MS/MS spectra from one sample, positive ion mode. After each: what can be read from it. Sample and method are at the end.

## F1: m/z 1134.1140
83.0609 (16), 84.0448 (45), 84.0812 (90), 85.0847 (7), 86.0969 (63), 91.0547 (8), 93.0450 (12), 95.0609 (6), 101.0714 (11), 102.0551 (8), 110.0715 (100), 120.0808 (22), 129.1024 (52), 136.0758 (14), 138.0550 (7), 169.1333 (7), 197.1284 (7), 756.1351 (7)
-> Fragments with one fitting formula: 138.0550 C7H8NO2+, 136.0758 C8H10NO+, 129.1024 C6H13N2O+, 120.0808 C8H10N+, 110.0715 C5H8N3+, 102.0551 C4H8NO2+, 101.0714 C4H9N2O+, 95.0609 C5H7N2+, 93.0450 C5H5N2+, 91.0547 C7H7+, 86.0969 C5H12N+, 84.0812 C5H10N+, 84.0448 C4H6NO+, 83.0609 C4H7N2+. Observed at 366 s.

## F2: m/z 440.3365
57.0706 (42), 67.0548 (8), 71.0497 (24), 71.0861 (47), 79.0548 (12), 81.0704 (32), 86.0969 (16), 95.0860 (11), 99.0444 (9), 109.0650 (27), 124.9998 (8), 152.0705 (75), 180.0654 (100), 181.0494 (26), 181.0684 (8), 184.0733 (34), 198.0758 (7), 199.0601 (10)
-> Fragments with one fitting formula: 109.0650 C7H9O+, 99.0444 C5H7O2+, 95.0860 C7H11+, 86.0969 C5H12N+, 81.0704 C6H9+, 79.0548 C6H7+, 71.0861 C5H11+, 71.0497 C4H7O+, 67.0548 C5H7+, 57.0706 C4H9+. Observed at 191 s.

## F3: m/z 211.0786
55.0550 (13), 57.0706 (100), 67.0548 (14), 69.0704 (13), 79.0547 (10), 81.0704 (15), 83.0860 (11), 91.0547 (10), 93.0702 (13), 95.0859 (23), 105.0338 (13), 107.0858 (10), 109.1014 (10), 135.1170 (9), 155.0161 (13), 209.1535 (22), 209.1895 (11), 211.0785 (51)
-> Tentative composition C11H15O2S+. The call may need more than this one scan. Observed at 195 s.
Peak assignments: m/z 211.0785 C11H15O2S+ (precursor) | m/z 155.0161 C7H7O2S+ | m/z 135.1170 C10H15+ | m/z 109.1014 C8H13+ | m/z 107.0858 C8H11+ | m/z 105.0338 C7H5O+ | m/z 95.0859 C7H11+ | m/z 93.0702 C7H9+ | m/z 91.0547 C7H7+ | m/z 83.0860 C6H11+ | m/z 81.0704 C6H9+ | m/z 79.0547 C6H7+ | m/z 69.0704 C5H9+ | m/z 67.0548 C5H7+ | m/z 57.0706 C4H9+ | m/z 55.0550 C4H7+

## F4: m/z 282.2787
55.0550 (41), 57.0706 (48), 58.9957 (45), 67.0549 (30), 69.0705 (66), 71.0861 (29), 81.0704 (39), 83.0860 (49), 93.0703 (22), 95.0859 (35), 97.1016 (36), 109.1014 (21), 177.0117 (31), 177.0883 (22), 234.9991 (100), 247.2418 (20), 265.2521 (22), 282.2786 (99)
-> The ion is C18H36NO+. Possibly formed in the source. Observed at 189 s.
Peak assignments: m/z 282.2786 C18H36NO+ (precursor) | m/z 247.2418 C18H31+ | m/z 109.1014 C8H13+ | m/z 97.1016 C7H13+ | m/z 95.0859 C7H11+ | m/z 93.0703 C7H9+ | m/z 83.0860 C6H11+ | m/z 81.0704 C6H9+ | m/z 71.0861 C5H11+ | m/z 69.0705 C5H9+ | m/z 67.0549 C5H7+ | m/z 57.0706 C4H9+ | m/z 55.0550 C4H7+

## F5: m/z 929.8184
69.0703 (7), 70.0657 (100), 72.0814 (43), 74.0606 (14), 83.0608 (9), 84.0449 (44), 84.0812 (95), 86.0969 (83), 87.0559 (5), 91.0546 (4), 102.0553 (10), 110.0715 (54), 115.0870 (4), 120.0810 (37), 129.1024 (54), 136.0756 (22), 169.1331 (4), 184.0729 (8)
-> Fragments with one fitting formula: 129.1024 C6H13N2O+, 120.0810 C8H10N+, 110.0715 C5H8N3+, 102.0553 C4H8NO2+, 86.0969 C5H12N+, 84.0812 C5H10N+, 84.0449 C4H6NO+, 83.0608 C4H7N2+, 74.0606 C3H8NO+, 72.0814 C4H10N+, 70.0657 C4H8N+, 69.0703 C5H9+. Observed at 365 s.

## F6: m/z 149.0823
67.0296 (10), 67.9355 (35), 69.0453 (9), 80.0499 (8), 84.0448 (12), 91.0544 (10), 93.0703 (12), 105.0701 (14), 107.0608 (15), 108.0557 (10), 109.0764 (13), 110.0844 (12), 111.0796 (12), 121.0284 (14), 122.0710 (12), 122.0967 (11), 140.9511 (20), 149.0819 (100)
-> Tentative composition C7H9N4+. A better scan would help confirm this. Observed at 338 s.

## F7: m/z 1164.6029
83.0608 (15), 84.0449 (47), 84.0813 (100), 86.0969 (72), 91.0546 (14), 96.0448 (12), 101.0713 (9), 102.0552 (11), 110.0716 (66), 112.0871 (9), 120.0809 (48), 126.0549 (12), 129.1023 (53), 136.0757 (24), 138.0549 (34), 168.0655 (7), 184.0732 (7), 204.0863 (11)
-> Fragments with one fitting formula: 129.1023 C6H13N2O+, 120.0809 C8H10N+, 112.0871 C5H10N3+, 110.0716 C5H8N3+, 102.0552 C4H8NO2+, 101.0713 C4H9N2O+, 96.0448 C5H6NO+, 91.0546 C7H7+, 86.0969 C5H12N+, 84.0813 C5H10N+, 84.0449 C4H6NO+, 83.0608 C4H7N2+. Observed at 360 s.

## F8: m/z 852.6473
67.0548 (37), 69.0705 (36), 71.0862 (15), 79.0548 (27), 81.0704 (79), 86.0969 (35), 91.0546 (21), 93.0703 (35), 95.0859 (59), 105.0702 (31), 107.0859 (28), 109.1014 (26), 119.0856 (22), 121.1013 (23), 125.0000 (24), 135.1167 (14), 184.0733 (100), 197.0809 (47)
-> Tentative composition C49H91NO8P+. The call may need more than this one scan. Observed at 291 s.
Peak assignments: m/z 197.0809 C10H13O4+ | m/z 184.0733 C5H15NO4P+ | m/z 135.1167 C10H15+ | m/z 125.0000 C2H6O4P+ | m/z 121.1013 C9H13+ | m/z 119.0856 C9H11+ | m/z 109.1014 C8H13+ | m/z 107.0859 C8H11+ | m/z 105.0702 C8H9+ | m/z 95.0859 C7H11+ | m/z 93.0703 C7H9+ | m/z 91.0546 C7H7+ | m/z 86.0969 C5H12N+ | m/z 81.0704 C6H9+ | m/z 79.0548 C6H7+ | m/z 71.0862 C5H11+ | m/z 69.0705 C5H9+ | m/z 67.0548 C5H7+

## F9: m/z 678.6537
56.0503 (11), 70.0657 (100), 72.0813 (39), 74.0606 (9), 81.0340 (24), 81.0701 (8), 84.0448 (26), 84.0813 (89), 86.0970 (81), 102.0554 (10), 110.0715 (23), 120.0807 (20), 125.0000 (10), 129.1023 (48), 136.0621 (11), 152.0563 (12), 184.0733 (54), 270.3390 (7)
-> Candidate ion formulas, none certain: C47H84NO+ 0.77. If C47H84NO+: fragment formulas: 81.0701 C6H9+, 81.0340 C5H5O+. Observed at 362 s.

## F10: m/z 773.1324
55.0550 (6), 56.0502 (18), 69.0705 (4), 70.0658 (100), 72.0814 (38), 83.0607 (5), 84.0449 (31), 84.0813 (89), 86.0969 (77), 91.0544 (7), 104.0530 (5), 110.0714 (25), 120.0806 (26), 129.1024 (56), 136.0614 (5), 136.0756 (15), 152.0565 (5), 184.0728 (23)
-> Fragments with one fitting formula: 129.1024 C6H13N2O+, 120.0806 C8H10N+, 110.0714 C5H8N3+, 91.0544 C7H7+, 86.0969 C5H12N+, 84.0813 C5H10N+, 84.0449 C4H6NO+, 83.0607 C4H7N2+, 72.0814 C4H10N+, 70.0658 C4H8N+, 56.0502 C3H6N+, 55.0550 C4H7+. Observed at 365 s.

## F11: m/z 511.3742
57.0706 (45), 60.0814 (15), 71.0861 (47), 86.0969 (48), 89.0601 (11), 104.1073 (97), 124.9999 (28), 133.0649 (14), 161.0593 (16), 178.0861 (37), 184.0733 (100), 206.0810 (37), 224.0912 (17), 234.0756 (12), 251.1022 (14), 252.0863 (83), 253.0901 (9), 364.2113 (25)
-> Fragments with one fitting formula: 104.1073 C5H14NO+, 89.0601 C4H9O2+, 86.0969 C5H12N+, 71.0861 C5H11+, 60.0814 C3H10N+, 57.0706 C4H9+. Observed at 182 s.

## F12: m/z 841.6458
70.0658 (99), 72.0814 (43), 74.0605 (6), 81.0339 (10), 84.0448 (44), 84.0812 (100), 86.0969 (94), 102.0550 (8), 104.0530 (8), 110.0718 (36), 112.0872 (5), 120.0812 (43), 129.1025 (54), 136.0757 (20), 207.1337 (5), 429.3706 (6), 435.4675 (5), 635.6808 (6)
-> Fragments with one fitting formula: 136.0757 C8H10NO+, 129.1025 C6H13N2O+, 120.0812 C8H10N+, 112.0872 C5H10N3+, 110.0718 C5H8N3+, 102.0550 C4H8NO2+, 86.0969 C5H12N+, 84.0812 C5H10N+, 84.0448 C4H6NO+, 81.0339 C5H5O+, 74.0605 C3H8NO+, 72.0814 C4H10N+, 70.0658 C4H8N+. Observed at 370 s.

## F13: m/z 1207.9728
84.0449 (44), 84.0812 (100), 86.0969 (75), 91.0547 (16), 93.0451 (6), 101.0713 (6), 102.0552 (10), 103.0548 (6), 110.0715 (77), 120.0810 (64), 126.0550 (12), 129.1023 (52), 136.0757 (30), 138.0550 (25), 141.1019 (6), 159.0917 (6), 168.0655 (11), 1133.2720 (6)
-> Fragments with one fitting formula: 159.0917 C10H11N2+, 129.1023 C6H13N2O+, 126.0550 C6H8NO2+, 120.0810 C8H10N+, 110.0715 C5H8N3+, 103.0548 C8H7+, 102.0552 C4H8NO2+, 101.0713 C4H9N2O+, 93.0451 C5H5N2+, 91.0547 C7H7+, 86.0969 C5H12N+, 84.0812 C5H10N+, 84.0449 C4H6NO+. Observed at 365 s.

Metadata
Species: Mus musculus
Acquired on: Q Exactive
Sample: extract: methanol-water (1:1); material: heart slices; latitude and longitude as deposited: 35.19 N, 97.44 W; method: C8 column, positive mode, Q Exactive
Data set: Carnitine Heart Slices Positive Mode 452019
